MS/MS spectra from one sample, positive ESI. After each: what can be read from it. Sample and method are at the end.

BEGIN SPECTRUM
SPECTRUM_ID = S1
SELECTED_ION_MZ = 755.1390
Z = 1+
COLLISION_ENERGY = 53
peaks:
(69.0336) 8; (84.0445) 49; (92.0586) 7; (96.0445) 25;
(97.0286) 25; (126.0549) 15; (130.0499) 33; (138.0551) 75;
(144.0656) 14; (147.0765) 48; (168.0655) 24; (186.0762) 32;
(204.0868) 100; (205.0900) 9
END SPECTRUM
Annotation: By mass alone: 168.0655 C8H10NO3+, 147.0765 C5H11N2O3+, 144.0656 C6H10NO3+, 138.0551 C7H8NO2+, 130.0499 C5H8NO3+, 126.0549 C6H8NO2+, 97.0286 C5H5O2+, 96.0445 C5H6NO+, 84.0445 C4H6NO+, 69.0336 C4H5O+. Often a marker: 84.0445 (glutamate or glutamine fragment); isomers are possible. tR 15.1 min.

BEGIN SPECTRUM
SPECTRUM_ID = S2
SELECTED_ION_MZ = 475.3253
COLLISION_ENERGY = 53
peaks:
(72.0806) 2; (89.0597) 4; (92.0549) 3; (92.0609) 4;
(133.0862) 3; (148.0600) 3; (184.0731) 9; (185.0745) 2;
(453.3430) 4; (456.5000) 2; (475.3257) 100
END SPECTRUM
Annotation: By mass alone: 133.0862 C6H13O3+, 89.0597 C4H9O2+, 72.0806 C4H10N+. Often a marker: 133.0862 (polyethylene glycol unit), 89.0597 (polyethylene glycol unit); isomers are possible. tR 14.9 min.

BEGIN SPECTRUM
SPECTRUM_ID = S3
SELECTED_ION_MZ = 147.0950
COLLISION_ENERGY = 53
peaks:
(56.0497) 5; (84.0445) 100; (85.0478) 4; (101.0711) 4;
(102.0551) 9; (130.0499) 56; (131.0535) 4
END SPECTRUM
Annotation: Unassigned. The spectrum may be mixed. tR 15.0 min.

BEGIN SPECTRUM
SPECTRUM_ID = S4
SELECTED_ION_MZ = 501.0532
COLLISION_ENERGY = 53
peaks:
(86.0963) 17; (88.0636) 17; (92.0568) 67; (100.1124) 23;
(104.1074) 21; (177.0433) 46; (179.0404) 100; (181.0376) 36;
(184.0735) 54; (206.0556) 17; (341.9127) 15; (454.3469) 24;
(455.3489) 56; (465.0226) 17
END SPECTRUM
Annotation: By mass alone: 104.1074 C5H14NO+, 100.1124 C6H14N+, 86.0963 C5H12N+. Often a marker: 104.1074 (choline); isomers are possible. tR 14.9 min.

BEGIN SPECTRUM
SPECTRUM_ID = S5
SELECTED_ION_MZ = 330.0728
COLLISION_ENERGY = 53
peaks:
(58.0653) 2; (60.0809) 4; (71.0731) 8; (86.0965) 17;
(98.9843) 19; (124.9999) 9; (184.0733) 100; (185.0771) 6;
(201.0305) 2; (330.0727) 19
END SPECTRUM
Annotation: By mass alone: 86.0965 C5H12N+. Candidate ion formulas, none certain: C10H17N3NaO6S+, score 0.42. The spectrum may be mixed. tR 14.9 min.

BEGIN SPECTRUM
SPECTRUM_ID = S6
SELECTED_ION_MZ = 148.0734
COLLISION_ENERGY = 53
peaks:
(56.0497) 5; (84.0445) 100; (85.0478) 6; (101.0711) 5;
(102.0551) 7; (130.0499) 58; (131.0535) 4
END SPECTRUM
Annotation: By mass alone: 102.0551 C4H8NO2+, 84.0445 C4H6NO+, 56.0497 C3H6N+. Often a marker: 84.0445 (glutamate or glutamine fragment); isomers are possible. The spectrum may be mixed. tR 15.0 min.

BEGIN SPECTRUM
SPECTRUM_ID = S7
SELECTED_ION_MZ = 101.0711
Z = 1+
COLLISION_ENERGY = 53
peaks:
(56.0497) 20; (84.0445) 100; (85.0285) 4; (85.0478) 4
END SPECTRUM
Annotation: C4H9N2O+; most likely C4H8N2O as [M+H]+. No structure assigned. Class: Carboxylic acids and derivatives. Estimated probability 0.85. tR 14.9 min.
Peaks:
- m/z 56.0497 C3H6N+
- m/z 84.0445 C4H6NO+

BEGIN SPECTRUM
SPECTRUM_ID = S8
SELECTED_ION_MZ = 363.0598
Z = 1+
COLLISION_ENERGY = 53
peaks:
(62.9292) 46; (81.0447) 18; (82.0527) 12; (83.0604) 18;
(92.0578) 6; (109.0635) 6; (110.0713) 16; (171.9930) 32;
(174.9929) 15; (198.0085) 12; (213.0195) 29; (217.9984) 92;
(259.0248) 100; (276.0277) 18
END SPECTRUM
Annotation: By mass alone: 110.0713 C5H8N3+, 83.0604 C4H7N2+, 81.0447 C4H5N2+. Often a marker: 110.0713 (histidine immonium); isomers are possible. tR 15.1 min.

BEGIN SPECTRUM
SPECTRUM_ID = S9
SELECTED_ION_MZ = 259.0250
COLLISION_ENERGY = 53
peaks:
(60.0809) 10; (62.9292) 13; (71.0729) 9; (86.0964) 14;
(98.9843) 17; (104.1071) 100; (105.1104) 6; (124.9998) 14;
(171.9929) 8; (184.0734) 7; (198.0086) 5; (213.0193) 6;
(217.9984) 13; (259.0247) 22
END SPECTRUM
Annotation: No annotation. tR 15.0 min.

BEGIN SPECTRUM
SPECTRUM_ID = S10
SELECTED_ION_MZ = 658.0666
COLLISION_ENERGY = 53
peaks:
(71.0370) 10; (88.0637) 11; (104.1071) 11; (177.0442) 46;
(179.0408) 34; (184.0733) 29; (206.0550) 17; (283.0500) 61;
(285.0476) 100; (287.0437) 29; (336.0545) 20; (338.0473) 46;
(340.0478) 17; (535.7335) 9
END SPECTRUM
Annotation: By mass alone: 104.1071 C5H14NO+. tR 14.9 min.

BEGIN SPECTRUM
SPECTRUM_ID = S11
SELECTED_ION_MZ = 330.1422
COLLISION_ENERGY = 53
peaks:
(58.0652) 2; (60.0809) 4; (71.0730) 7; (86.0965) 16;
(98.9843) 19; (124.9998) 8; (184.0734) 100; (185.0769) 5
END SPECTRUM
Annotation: Candidate ion formulas, none certain: C10H25N3O7P+, score 0.85. Top candidate: [M+H]+ of C10H24N3O7P. Under C10H25N3O7P+: assigned ions: 184.0734 C5H15NO4P+, 124.9998 C2H6O4P+, 98.9843 H4O4P+, 86.0965 C5H12N+. tR 14.9 min.

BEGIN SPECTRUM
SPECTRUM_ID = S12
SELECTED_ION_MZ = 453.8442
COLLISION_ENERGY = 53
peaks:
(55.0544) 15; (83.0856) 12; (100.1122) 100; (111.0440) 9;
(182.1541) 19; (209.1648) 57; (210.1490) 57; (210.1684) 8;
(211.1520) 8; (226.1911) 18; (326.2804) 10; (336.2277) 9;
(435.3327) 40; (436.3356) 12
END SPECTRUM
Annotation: By mass alone: 111.0440 C6H7O2+, 100.1122 C6H14N+, 83.0856 C6H11+, 55.0544 C4H7+. The spectrum may be mixed. tR 14.9 min.

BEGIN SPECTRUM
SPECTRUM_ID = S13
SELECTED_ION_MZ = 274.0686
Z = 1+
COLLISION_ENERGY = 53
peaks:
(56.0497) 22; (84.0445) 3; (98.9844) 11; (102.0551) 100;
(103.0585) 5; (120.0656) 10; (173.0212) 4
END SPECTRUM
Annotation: Tentative composition C7H17NO8P+. Estimated probability 0.65. tR 15.0 min.
Chance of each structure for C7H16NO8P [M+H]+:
- CC(OP(=O)(O)OCC(O)CO)C(N)C(=O)O (in silico) (0.17)
- none of these (0.83)
Peaks:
- m/z 56.0497 C3H6N+
- m/z 98.9844 H4O4P+
- m/z 102.0551 C4H8NO2+
- m/z 120.0656 C4H10NO3+

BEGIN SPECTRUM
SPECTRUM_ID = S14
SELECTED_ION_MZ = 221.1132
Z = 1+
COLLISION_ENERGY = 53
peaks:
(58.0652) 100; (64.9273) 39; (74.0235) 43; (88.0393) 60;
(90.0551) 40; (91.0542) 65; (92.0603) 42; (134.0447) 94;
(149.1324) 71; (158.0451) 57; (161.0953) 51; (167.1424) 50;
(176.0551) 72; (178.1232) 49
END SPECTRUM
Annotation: Tentative composition C8H17N2O5+. Class: Carboxylic acids and derivatives. Estimated probability 0.86. tR 15.0 min.
Chance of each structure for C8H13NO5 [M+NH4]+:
- 2-(butanoylamino)butanedioic acid, CCCC(=O)NC(CC(=O)O)C(=O)O (0.23)
- none of these (0.77)
Peaks:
- m/z 58.0652 C3H8N+
- m/z 74.0235 C2H4NO2+
- m/z 88.0393 C3H6NO2+
- m/z 90.0551 C3H8NO2+
- m/z 91.0542 C7H7+
- m/z 134.0447 C4H8NO4+
- m/z 158.0451 C6H8NO4+
- m/z 176.0551 C6H10NO5+

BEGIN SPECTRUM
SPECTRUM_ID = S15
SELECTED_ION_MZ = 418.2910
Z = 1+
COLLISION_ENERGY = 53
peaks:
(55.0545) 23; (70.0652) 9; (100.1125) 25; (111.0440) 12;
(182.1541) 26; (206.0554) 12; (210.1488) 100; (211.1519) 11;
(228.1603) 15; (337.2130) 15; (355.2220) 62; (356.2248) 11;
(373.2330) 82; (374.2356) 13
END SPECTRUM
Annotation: Tentative composition C20H40N3O6+. Estimated probability 0.68. tR 14.9 min.
Peaks:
- m/z 55.0545 C4H7+
- m/z 70.0652 C4H8N+
- m/z 100.1125 C6H14N+
- m/z 111.0440 C6H7O2+
- m/z 182.1541 C11H20NO+
- m/z 210.1488 C12H20NO2+
- m/z 228.1603 C12H22NO3+
- m/z 337.2130 C18H29N2O4+
- m/z 373.2330 C18H33N2O6+

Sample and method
MS platform: Thermo Q Exactive Orbitrap
Sample metadata: run type: pooled QC; method: MS/MS positive mode; material: Cultured cells; chromatography: HILIC; SeQuant ZIC-pHILIC (150 x 4.2 mm, 5 um)
Title: Chemoresistant Cancer Cell Lines are Characterized by Migratory, Amino Acid Metabolism, Protein Catabolism and IFN1 Signalling Perturbations
